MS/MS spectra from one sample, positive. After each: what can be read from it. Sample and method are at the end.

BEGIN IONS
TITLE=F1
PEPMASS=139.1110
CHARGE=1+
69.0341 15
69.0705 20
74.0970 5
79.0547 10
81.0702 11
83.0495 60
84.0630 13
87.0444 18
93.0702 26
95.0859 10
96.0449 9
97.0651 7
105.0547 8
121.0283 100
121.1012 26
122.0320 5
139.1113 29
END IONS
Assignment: Ion C9H15O+, likely [M+H]+ of C9H14O; structure open. RT = 94 s.
Possible structures for C9H14O [M+H]+ (probability): Isophorone, CC1=CC(=O)CC(C)(C)C1, p=4%; 7-methylocta-1,6-dien-3-one, C=CC(=O)CCC=C(C)C, p=4%; Trans,cis-2,6-Nonadienal, CCC=CCCC=CC=O, p=3%; none of these, p=89%
Assigned peaks: 139.1113 = C9H15O+ precursor; 121.1012 = C9H13+ (H2O lost); 97.0651 = C6H9O+ (C3H6 lost); 95.0859 = C7H11+ (C2H4O lost); 93.0702 = C7H9+ (C2H6O lost); 83.0495 = C5H7O+ (C4H8 lost); 81.0702 = C6H9+ (C3H6O lost); 79.0547 = C6H7+ (C3H8O lost); 69.0705 = C5H9+ (C4H6O lost); 69.0341 = C4H5O+ (C5H10 lost)

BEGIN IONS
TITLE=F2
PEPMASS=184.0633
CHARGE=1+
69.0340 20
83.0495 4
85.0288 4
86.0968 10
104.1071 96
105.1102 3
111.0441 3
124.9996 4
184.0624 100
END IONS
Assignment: Tentative composition C5H14NO4S+. RT = 86 s.
Assigned peaks: 184.0624 = C5H14NO4S+ precursor; 104.1071 = C5H14NO+ (SO3 lost); 86.0968 = C5H12N+ (H2O4S lost); 85.0288 = C4H5O2+ (CH9NO2S lost); 83.0495 = C5H7O+; 69.0340 = C4H5O+

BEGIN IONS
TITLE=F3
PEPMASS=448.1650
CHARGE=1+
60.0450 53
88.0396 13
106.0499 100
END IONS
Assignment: Tentative formulas, best first: C15H30NO14+ (93% of fragment height). Low-mass fragments fit 106.0499 C3H8NO3+, 88.0396 C3H6NO2+, 60.0450 C2H6NO+. RT = 84 s

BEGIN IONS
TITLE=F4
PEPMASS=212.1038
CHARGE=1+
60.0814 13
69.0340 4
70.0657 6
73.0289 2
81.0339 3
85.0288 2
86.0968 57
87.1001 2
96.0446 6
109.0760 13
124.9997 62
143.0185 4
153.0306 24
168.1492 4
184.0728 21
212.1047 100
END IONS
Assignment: Likely 2-[ethoxy(hydroxy)phosphoryl]oxyethyl-trimethylazanium, CCOP(=O)(O)OCC[N+](C)(C)C (C7H19NO4P, [M]+). RT = 87 s.
Possible structures for C7H19NO4P [M]+ (probability): 2-[ethoxy(hydroxy)phosphoryl]oxyethyl-trimethylazanium, CCOP(=O)(O)OCC[N+](C)(C)C, p=77%; none of these, p=23%
Assigned peaks: 212.1047 = C7H19NO4P+ precursor; 184.0728 = C5H15NO4P+ phosphocholine head group; 153.0306 = C4H10O4P+ (C3H9N lost); 124.9997 = C2H6O4P+ (C5H13N lost); 96.0446 = C5H6NO+; 86.0968 = C5H12N+; 81.0339 = C5H5O+; 70.0657 = C4H8N+; 69.0340 = C4H5O+; 60.0814 = C3H10N+ protonated trimethylamine

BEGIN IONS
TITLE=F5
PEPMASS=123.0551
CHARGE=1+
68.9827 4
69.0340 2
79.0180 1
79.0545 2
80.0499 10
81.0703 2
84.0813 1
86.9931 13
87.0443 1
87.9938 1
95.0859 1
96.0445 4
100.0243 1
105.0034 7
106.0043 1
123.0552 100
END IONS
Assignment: The ion is C6H7N2O+. RT = 86 s

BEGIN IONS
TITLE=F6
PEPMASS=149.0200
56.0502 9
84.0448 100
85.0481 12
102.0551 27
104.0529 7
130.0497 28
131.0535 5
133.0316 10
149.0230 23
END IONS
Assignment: Tentative composition C6H6NaO3+. Another ion of the same compound would help confirm this. Much of the strong signal is not assigned to this ion. RT = 95 s

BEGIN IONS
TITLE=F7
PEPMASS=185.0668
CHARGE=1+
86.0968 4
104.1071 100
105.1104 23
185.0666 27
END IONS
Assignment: Likely choline sulfate, C[N+](C)(C)CCOS(=O)(=O)[O-] (C5H13NO4S, [M+H]+). Likely class: Organic sulfuric acids and derivatives. What was isolated is the M+1 isotope of that ion. RT = 94 s

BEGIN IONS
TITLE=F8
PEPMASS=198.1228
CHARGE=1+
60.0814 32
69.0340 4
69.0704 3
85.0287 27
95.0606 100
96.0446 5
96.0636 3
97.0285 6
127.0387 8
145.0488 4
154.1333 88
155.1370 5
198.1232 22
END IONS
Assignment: Likely Hercynine, C[N+](C)(C)C(Cc1cnc[nH]1)C(=O)[O-] (C9H15N3O2, [M+H]+). RT = 88 s.
Possible structures for C9H15N3O2 [M+H]+ (probability): Hercynine, C[N+](C)(C)C(Cc1cnc[nH]1)C(=O)[O-], p=74%; none of these, p=26%
Assigned peaks: 198.1232 = C9H16N3O2+ precursor; 154.1333 = C8H16N3+ (CO2 lost); 97.0285 = C5H5O2+; 96.0446 = C5H6NO+; 95.0606 = C5H7N2+; 85.0287 = C4H5O2+; 69.0340 = C4H5O+; 60.0814 = C3H10N+ protonated trimethylamine

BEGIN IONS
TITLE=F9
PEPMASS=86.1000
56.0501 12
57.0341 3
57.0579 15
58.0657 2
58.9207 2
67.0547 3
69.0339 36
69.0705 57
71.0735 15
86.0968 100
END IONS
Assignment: Unassigned. RT = 94 s

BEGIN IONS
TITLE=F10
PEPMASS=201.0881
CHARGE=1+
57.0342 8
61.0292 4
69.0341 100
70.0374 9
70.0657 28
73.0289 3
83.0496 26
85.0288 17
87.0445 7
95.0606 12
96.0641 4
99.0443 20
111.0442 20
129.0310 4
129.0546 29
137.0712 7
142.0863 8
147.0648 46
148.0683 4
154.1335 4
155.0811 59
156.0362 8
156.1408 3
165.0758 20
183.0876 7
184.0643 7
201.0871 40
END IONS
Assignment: Low-mass fragments fit 142.0863 C7H12NO2+, 137.0712 C7H9N2O+, 111.0442 C6H7O2+, 99.0443 C5H7O2+, 95.0606 C5H7N2+, 87.0445 C4H7O2+, 85.0288 C4H5O2+, 83.0496 C5H7O+, 70.0657 C4H8N+, 69.0341 C4H5O+, 57.0342 C3H5O+. Possible markers: 70.0657 (proline immonium). RT = 85 s

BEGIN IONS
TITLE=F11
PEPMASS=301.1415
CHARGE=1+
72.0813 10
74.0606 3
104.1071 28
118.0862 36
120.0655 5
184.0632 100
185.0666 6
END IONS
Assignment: Tentative composition C16H22NaO4+. A better scan would help confirm this. Much of the strong signal is not assigned to this ion. RT = 89 s

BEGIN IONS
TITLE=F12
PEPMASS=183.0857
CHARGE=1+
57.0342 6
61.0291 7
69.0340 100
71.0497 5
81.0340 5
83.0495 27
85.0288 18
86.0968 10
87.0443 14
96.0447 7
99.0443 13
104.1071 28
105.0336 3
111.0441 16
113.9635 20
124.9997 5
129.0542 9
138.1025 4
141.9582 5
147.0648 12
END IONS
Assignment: Losses from the precursor: 2 H2O to 147.0648. Low-mass fragments fit 104.1071 C5H14NO+, 83.0495 C5H7O+, 69.0340 C4H5O+, 61.0291 C2H5O2+, 57.0342 C3H5O+. Possible markers: 104.1071 (choline). RT = 85 s

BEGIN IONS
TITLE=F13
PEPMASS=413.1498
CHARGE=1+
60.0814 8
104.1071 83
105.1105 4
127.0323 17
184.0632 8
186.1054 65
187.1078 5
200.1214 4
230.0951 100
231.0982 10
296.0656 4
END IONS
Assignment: Low-mass fragments fit 104.1071 C5H14NO+, 60.0814 C3H10N+. Possible markers: 104.1071 (choline). RT = 91 s

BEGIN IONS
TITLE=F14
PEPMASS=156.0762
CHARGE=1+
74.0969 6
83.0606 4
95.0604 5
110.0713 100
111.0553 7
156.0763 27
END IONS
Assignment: Likely histidine, NC(Cc1c[nH]cn1)C(=O)O (C6H9N3O2, [M+H]+). Likely class: Carboxylic acids and derivatives. RT = 93 s.
Possible structures for C6H9N3O2 [M+H]+ (probability): histidine, NC(Cc1c[nH]cn1)C(=O)O, p=89%; none of these, p=11%
Assigned peaks: 156.0763 = C6H10N3O2+ precursor; 111.0553 = C5H7N2O+ (CH3NO lost); 110.0713 = C5H8N3+ histidine immonium; 95.0604 = C5H7N2+ (CH3NO2 lost)

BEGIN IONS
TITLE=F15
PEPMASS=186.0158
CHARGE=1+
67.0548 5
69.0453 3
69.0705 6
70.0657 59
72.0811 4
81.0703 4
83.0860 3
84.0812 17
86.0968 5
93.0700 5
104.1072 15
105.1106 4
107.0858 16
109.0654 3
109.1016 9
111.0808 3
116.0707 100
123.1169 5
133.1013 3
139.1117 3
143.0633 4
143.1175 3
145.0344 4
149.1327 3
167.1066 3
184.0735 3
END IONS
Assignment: Unknown. RT = 85 s

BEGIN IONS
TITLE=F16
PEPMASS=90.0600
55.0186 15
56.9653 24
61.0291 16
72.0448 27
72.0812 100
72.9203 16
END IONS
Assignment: No confident match or formula. RT = 88 s

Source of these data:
Listed for the study as a whole: Bacteria, Fungi
Instrument: Q Exactive Plus
Study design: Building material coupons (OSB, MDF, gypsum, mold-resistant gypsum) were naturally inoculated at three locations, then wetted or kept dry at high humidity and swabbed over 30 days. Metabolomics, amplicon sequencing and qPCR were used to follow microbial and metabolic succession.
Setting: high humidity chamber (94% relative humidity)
Material: building material coupon swab
Data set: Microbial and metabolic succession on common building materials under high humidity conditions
Tags: metabolomics, built environment
Accession: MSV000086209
